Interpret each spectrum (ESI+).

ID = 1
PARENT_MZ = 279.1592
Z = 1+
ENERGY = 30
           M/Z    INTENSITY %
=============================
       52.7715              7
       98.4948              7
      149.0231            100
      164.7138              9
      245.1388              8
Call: Tentatively Dibutyl phthalate, CCCCOC(=O)c1ccccc1C(=O)OCCCC or a related isomer (C16H22O4, [M+H]+). Class: Benzene and substituted derivatives. This scan alone may not settle the call. Eluted at 15.5 min.
Peak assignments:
m/z 149.0231 C8H5O3+
Candidates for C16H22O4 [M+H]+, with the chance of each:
Dibutyl phthalate, CCCCOC(=O)c1ccccc1C(=O)OCCCC 0.29
Diisobutyl phthalate, CC(C)COC(=O)c1ccccc1C(=O)OCC(C)C 0.09
Octyl hydrogen phthalate, CCCCCCCCOC(=O)c1ccccc1C(=O)O 0.06
not listed 0.56

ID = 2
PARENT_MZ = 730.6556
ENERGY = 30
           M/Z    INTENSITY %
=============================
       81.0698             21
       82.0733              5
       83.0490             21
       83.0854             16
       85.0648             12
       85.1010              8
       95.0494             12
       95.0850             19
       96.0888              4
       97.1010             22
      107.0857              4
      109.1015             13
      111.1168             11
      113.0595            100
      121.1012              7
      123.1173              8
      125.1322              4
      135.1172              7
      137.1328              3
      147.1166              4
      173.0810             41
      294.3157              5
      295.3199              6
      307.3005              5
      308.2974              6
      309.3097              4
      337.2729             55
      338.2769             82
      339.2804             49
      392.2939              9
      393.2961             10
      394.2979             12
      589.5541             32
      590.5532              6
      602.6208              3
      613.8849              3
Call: Fragments with one fitting formula: 173.0810 C8H13O4+, 121.1012 C9H13+, 113.0595 C6H9O2+, 111.1168 C8H15+, 109.1015 C8H13+, 97.1010 C7H13+, 95.0850 C7H11+, 95.0494 C6H7O+, 85.1010 C6H13+, 85.0648 C5H9O+, 83.0854 C6H11+, 83.0490 C5H7O+, 81.0698 C6H9+. No confident formula. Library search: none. The spectrum may be mixed. Eluted at 15.5 min.

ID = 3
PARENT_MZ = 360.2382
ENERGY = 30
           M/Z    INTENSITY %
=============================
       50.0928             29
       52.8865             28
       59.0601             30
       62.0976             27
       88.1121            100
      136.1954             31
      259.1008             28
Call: The ion is C18H34NO6+. This scan alone may not settle the call. Much of the strong signal is not assigned to this ion. The spectrum may be mixed. Eluted at 15.5 min.

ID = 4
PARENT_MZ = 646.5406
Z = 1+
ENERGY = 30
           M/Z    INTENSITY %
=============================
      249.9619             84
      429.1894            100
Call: Tentative composition C40H72NO5+. This scan alone may not settle the call. Much of the strong signal is not assigned to this ion. Eluted at 15.5 min.

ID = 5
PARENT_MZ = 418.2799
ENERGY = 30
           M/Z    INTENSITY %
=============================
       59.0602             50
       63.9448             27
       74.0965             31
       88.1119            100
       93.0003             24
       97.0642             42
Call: Tentative composition C21H40NO7+. This scan alone may not settle the call. The spectrum may be mixed. Eluted at 15.5 min.
Peak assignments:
m/z 74.0965 C4H12N+
m/z 88.1119 C5H14N+
m/z 97.0642 C6H9O+

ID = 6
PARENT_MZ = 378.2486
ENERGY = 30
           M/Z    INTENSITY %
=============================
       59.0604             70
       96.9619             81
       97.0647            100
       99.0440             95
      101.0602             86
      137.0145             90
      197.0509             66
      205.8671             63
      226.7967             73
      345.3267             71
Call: The ion is C18H36NO7+. This scan alone may not settle the call. Much of the strong signal is not assigned to this ion. The spectrum may be mixed. Eluted at 15.5 min.

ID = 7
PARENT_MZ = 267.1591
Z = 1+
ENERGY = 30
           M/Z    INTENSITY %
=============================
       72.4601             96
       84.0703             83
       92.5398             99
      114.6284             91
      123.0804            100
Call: The ion is C15H23O4+. This scan alone may not settle the call. Much of the strong signal is not assigned to this ion. Eluted at 15.5 min.

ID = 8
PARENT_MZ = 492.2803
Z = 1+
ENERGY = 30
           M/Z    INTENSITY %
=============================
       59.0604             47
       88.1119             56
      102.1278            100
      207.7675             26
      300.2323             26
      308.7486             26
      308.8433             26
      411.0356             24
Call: Fragments with one fitting formula: 102.1278 C6H16N+, 88.1119 C5H14N+, 59.0604 C2H7N2+. No confident formula. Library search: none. The spectrum may be mixed. Eluted at 15.6 min.

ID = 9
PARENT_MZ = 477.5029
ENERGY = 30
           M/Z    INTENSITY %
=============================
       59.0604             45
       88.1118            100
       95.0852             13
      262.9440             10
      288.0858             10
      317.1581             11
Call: Fragments with one fitting formula: 95.0852 C7H11+, 88.1118 C5H14N+, 59.0604 C2H7N2+. No confident formula. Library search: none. The spectrum may be mixed. Eluted at 15.6 min.

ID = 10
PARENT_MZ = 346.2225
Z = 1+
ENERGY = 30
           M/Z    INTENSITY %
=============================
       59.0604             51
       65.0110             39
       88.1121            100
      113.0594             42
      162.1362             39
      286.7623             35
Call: Tentative composition C17H32NO6+. This scan alone may not settle the call. Eluted at 15.6 min.
Peak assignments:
m/z 88.1121 C5H14N+
m/z 113.0594 C6H9O2+
Candidates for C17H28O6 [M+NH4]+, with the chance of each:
CCCCCCCCCCC(C(=O)O)C1(C(=O)O)CCC(=O)O1 0.21
not listed 0.79

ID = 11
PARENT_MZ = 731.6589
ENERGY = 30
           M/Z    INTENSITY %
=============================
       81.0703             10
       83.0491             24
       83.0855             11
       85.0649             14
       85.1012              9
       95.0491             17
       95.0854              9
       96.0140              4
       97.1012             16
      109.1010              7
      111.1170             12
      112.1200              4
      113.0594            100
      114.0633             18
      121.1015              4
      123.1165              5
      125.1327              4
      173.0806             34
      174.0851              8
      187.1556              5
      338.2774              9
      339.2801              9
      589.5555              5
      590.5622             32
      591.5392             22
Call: Fragments with one fitting formula: 173.0806 C8H13O4+, 113.0594 C6H9O2+, 111.1170 C8H15+, 109.1010 C8H13+, 97.1012 C7H13+, 95.0854 C7H11+, 95.0491 C6H7O+, 85.1012 C6H13+, 85.0649 C5H9O+, 83.0855 C6H11+, 83.0491 C5H7O+. No confident formula. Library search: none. Eluted at 15.6 min.

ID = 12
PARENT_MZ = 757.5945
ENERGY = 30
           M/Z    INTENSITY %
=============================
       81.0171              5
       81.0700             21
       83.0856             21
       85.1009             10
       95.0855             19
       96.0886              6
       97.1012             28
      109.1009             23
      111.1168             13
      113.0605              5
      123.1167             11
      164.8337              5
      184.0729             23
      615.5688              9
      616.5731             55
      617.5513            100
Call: Tentative composition C43H83NO7P+. What was isolated is the M+1 isotope of that ion. Eluted at 15.6 min.

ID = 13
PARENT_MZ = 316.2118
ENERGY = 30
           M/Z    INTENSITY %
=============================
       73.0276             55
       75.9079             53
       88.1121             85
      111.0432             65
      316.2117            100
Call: Tentative composition C16H30NO5+. Eluted at 15.6 min.
Peak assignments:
m/z 73.0276 C3H5O2+
m/z 88.1121 C5H14N+
m/z 111.0432 C6H7O2+
m/z 316.2117 C16H30NO5+ precursor

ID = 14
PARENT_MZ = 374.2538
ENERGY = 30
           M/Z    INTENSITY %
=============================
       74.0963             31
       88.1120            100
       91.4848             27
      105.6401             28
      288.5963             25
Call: Tentative composition C19H36NO6+. The spectrum may be mixed. Eluted at 15.6 min.
Peak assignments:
m/z 74.0963 C4H12N+
m/z 88.1120 C5H14N+

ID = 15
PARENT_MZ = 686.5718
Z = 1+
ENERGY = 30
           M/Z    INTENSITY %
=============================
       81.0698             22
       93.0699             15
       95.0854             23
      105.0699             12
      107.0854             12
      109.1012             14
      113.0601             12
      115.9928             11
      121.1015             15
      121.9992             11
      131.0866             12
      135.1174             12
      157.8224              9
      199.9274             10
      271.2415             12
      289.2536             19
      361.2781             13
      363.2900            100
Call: The ion is C43H76NO5+. Class: Glycerolipids. Eluted at 15.6 min.
Peak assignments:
m/z 81.0698 C6H9+
m/z 93.0699 C7H9+
m/z 95.0854 C7H11+
m/z 105.0699 C8H9+
m/z 107.0854 C8H11+
m/z 109.1012 C8H13+
m/z 113.0601 C6H9O2+
m/z 121.1015 C9H13+
m/z 135.1174 C10H15+
m/z 271.2415 C20H31+

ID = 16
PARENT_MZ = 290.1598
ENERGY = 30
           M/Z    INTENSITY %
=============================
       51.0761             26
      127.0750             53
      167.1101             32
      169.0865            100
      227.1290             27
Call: Likely formula C13H20O6 ([M+NH4]+, ion C13H24NO6+). This scan alone may not settle the call. Eluted at 15.6 min.
Peak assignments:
m/z 127.0750 C7H11O2+
m/z 169.0865 C9H13O3+

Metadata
Organism: Caenorhabditis elegans
Instrument: Thermo Orbitrap ID-X Tribrid
Medium: NGM plates with OP50, 51 mM NaCl
Time: day 1 adult
Method: positive mode lipidomics, C18
Genotype: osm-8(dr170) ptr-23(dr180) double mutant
Material: whole worms (day 1 adults)
Sample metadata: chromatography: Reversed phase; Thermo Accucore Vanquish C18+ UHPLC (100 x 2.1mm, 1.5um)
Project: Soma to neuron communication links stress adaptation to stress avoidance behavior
